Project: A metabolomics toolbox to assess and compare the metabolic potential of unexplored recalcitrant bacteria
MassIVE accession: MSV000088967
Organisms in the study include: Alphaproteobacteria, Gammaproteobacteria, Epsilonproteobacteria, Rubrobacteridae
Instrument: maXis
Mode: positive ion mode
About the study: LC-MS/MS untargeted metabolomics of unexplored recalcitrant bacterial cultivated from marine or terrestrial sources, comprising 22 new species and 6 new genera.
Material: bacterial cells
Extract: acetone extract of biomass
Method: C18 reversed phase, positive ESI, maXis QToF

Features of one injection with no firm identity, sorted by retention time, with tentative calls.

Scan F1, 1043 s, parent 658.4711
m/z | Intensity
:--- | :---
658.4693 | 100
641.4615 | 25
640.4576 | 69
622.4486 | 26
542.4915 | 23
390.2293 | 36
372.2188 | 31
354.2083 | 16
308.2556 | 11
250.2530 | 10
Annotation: Best ion formula, uncertain: C34H69NNaO7S+. This ion alone may not settle the call. (p = 0.71).
Fragment ions: m/z 250.2530 C17H32N+; m/z 308.2556 C17H35NNaO2+; m/z 372.2188 C17H35NNaO4S+; m/z 640.4576 C34H67NNaO6S+ (H2O lost); m/z 658.4693 C34H69NNaO7S+ precursor

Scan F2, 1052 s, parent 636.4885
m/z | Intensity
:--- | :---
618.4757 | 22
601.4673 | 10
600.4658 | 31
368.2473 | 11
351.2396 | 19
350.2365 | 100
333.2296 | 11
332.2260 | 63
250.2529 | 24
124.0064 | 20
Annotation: C34H70NO7S+; most likely C34H69NO7S as [M+H]+. No structure assigned. (p = 0.74).
Fragment ions: m/z 124.0064 C2H6NO3S+; m/z 250.2529 C17H32N+; m/z 332.2260 C17H34NO3S+; m/z 350.2365 C17H36NO4S+; m/z 368.2473 C17H38NO5S+; m/z 600.4658 C34H66NO5S+ (2 H2O lost); m/z 618.4757 C34H68NO6S+ (H2O lost)

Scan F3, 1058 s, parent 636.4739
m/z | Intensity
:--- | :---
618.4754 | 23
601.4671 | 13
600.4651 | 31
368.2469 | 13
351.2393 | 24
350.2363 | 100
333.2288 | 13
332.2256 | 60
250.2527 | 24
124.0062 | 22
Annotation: No confident match or formula.

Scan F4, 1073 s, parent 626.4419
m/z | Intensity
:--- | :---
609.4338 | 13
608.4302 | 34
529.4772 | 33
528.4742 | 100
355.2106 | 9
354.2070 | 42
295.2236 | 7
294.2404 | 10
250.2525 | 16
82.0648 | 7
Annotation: Best ion formula, uncertain: C33H65NNaO6S+. (p = 0.54).
Fragment ions: m/z 82.0648 C5H8N+; m/z 250.2525 C17H32N+; m/z 294.2404 C16H33NNaO2+; m/z 295.2236 C16H32NaO3+; m/z 354.2070 C17H33NNaO3S+; m/z 528.4742 C33H63NNaO2+ (H2O4S lost); m/z 608.4302 C33H63NNaO5S+ (H2O lost)
Possible structures for C33H65NO6S [M+Na]+ (probability): CC(C)CCCCCCCCCC=CC(O)C(CS(=O)(=O)O)NC(=O)C(O)CCCCCCCCCCCC(C)C (in silico) 0.15; none of these 0.85

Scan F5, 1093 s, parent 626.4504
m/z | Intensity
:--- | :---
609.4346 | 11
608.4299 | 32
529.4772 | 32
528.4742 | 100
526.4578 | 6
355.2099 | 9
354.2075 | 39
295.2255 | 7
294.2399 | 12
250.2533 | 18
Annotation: Precursor loses H3PO4 to 528.4742.

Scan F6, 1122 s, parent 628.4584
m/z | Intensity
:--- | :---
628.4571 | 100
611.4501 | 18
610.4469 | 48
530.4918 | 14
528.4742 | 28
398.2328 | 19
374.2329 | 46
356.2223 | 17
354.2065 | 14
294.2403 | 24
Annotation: Best ion formula, uncertain: C33H67NNaO6S+. (p = 0.61).
Fragment ions: m/z 294.2403 C16H33NNaO2+; m/z 354.2065 C17H33NNaO3S+; m/z 356.2223 C17H35NNaO3S+; m/z 374.2329 C17H37NNaO4S+; m/z 398.2328 C19H37NNaO4S+; m/z 530.4918 C33H65NNaO2+ (H2O4S lost); m/z 610.4469 C33H65NNaO5S+ (H2O lost); m/z 628.4571 C33H67NNaO6S+ precursor

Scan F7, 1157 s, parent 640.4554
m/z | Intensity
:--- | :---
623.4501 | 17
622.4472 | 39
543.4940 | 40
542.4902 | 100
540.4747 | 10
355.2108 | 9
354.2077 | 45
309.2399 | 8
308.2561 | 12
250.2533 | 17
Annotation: [M+Na]+ of C34H67NO6S; probably Flavocristamide A, CC(C)CCCCCCCCCC=CC(O)C(CS(=O)(=O)O)NC(=O)CC(O)CCCCCCCCCCCC(C)C or a near isomer. (p = 0.76).
Fragment ions: m/z 250.2533 C17H32N+; m/z 308.2561 C17H35NNaO2+; m/z 309.2399 C17H34NaO3+; m/z 354.2077 C17H33NNaO3S+; m/z 542.4902 C34H65NNaO2+ (H2O4S lost); m/z 622.4472 C34H65NNaO5S+ (H2O lost)
Possible structures for C34H67NO6S [M+Na]+ (probability): Flavocristamide A, CC(C)CCCCCCCCCC=CC(O)C(CS(=O)(=O)O)NC(=O)CC(O)CCCCCCCCCCCC(C)C 0.76; none of these 0.24

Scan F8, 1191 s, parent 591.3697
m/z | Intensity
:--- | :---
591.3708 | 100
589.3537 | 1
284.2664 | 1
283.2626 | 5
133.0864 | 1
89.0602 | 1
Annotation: Low-mass fragments fit 133.0864 C6H13O3+, 89.0602 C4H9O2+. Often a marker: 133.0864 (polyethylene glycol unit), 89.0602 (polyethylene glycol unit); isomers are possible.

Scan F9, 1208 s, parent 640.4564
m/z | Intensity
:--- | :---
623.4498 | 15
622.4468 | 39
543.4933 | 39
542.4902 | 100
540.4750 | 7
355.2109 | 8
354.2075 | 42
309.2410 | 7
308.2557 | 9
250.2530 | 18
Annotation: [M+Na]+ of C34H67NO6S; probably Flavocristamide A, CC(C)CCCCCCCCCC=CC(O)C(CS(=O)(=O)O)NC(=O)CC(O)CCCCCCCCCCCC(C)C or a near isomer. Likely class: Fatty Acyls. (p = 0.76).
Fragment ions: m/z 250.2530 C17H32N+; m/z 308.2557 C17H35NNaO2+; m/z 354.2075 C17H33NNaO3S+; m/z 542.4902 C34H65NNaO2+ (H2O4S lost); m/z 622.4468 C34H65NNaO5S+ (H2O lost)
Possible structures for C34H67NO6S [M+Na]+ (probability): Flavocristamide A, CC(C)CCCCCCCCCC=CC(O)C(CS(=O)(=O)O)NC(=O)CC(O)CCCCCCCCCCCC(C)C 0.76; none of these 0.24

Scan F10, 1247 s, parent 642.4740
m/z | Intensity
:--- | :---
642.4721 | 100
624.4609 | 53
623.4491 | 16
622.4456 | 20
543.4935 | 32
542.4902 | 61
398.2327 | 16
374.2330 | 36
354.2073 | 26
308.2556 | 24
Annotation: C34H69NNaO6S+; most likely C34H69NO6S as [M+Na]+. No structure assigned. This ion alone may not settle the call. (p = 0.88).
Fragment ions: m/z 308.2556 C17H35NNaO2+; m/z 354.2073 C17H33NNaO3S+; m/z 374.2330 C17H37NNaO4S+; m/z 398.2327 C19H37NNaO4S+; m/z 624.4609 C34H67NNaO5S+ (H2O lost); m/z 642.4721 C34H69NNaO6S+ precursor

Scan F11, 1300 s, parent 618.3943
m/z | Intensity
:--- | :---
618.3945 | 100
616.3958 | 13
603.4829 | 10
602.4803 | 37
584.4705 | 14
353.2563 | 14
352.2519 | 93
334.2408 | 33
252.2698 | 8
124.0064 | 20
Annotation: Unknown.

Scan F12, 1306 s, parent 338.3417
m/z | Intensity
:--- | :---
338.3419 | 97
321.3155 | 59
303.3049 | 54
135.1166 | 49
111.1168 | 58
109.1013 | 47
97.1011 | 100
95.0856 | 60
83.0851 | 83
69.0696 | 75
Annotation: C22H44NO+; most likely C22H43NO as [M+H]+. No structure assigned. (p = 0.96).
Fragment ions: m/z 69.0696 C5H9+; m/z 83.0851 C6H11+; m/z 95.0856 C7H11+; m/z 97.1011 C7H13+; m/z 109.1013 C8H13+; m/z 111.1168 C8H15+; m/z 135.1166 C10H15+; m/z 303.3049 C22H39+ (H2O + NH3 lost); m/z 321.3155 C22H41O+ (NH3 lost); m/z 338.3419 C22H44NO+ precursor

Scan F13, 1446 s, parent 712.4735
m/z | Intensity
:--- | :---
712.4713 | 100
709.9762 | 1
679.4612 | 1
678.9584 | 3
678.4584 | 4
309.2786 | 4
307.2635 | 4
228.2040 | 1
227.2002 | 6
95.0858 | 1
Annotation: Low-mass fragments fit 95.0858 C7H11+.

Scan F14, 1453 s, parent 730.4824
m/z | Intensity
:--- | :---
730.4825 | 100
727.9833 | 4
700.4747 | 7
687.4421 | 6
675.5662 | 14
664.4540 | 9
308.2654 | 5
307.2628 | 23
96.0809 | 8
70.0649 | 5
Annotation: Low-mass fragments fit 96.0809 C6H10N+, 70.0649 C4H8N+. Often a marker: 70.0649 (proline immonium); isomers are possible.

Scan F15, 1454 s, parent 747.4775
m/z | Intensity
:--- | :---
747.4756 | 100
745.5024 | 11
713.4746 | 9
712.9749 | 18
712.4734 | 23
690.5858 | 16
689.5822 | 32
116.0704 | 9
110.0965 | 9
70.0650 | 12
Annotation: Low-mass fragments fit 116.0704 C5H10NO2+, 110.0965 C7H12N+, 70.0650 C4H8N+. Often a marker: 70.0650 (proline immonium); isomers are possible.

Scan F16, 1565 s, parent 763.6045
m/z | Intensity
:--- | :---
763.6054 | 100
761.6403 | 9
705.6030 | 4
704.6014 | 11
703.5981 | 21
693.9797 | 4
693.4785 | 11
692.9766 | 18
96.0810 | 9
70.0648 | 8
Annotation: Low-mass fragments fit 96.0810 C6H10N+, 70.0648 C4H8N+. Often a marker: 70.0648 (proline immonium); isomers are possible.

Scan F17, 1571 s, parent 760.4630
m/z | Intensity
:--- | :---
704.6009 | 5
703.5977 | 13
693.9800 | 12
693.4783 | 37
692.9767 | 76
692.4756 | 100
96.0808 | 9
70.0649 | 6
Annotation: Low-mass fragments fit 96.0808 C6H10N+, 70.0649 C4H8N+.

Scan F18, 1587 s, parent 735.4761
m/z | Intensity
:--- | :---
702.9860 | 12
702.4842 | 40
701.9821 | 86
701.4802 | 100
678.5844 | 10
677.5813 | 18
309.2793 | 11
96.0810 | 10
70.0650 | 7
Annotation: Low-mass fragments fit 96.0810 C6H10N+, 70.0650 C4H8N+.

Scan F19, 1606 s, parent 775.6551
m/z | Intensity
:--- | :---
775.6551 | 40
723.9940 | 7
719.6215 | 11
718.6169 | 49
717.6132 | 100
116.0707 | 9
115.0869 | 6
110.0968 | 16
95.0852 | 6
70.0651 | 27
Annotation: Low-mass fragments fit 116.0707 C5H10NO2+, 115.0869 C5H11N2O+, 110.0968 C7H12N+, 95.0852 C7H11+, 70.0651 C4H8N+. Often a marker: 70.0651 (proline immonium); isomers are possible.

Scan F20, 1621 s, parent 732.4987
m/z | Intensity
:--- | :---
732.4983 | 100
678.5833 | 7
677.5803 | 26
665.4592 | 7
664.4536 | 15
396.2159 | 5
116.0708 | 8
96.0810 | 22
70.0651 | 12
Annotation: Low-mass fragments fit 116.0708 C5H10NO2+, 96.0810 C6H10N+, 70.0651 C4H8N+. Often a marker: 70.0651 (proline immonium); isomers are possible.

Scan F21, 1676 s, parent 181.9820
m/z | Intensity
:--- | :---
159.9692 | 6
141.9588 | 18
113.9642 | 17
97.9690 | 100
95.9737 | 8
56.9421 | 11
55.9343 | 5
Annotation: Likely inorganic or metal-containing ion. (p = 0.80)
